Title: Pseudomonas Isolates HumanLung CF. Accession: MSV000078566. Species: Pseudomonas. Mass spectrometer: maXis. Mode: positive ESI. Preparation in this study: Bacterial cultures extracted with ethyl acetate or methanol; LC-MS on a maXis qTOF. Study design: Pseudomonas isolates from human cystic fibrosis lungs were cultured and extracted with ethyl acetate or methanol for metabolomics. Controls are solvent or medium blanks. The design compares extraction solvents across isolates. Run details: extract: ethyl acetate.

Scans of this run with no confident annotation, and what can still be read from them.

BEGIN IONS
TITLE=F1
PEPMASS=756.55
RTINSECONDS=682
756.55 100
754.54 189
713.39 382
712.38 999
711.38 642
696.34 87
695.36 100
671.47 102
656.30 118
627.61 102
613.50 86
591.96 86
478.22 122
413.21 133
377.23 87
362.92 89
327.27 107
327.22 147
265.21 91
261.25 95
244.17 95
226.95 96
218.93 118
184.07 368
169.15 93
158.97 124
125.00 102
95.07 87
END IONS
Best ion formula, uncertain: C42H79NO8P+.

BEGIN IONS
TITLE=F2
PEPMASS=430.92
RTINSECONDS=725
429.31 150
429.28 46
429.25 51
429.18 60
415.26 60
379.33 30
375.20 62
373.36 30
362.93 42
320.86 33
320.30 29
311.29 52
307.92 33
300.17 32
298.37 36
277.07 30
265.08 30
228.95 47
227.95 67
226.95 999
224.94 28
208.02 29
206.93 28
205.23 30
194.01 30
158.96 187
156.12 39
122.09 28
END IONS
Likely inorganic or metal-containing ion. This scan alone may not settle the call. Estimated probability 0.62.

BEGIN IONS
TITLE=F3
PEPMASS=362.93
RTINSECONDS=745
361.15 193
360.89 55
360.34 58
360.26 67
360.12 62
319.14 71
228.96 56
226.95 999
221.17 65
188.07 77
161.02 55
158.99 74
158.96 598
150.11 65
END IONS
Likely inorganic or metal-containing ion. Estimated probability 0.80.
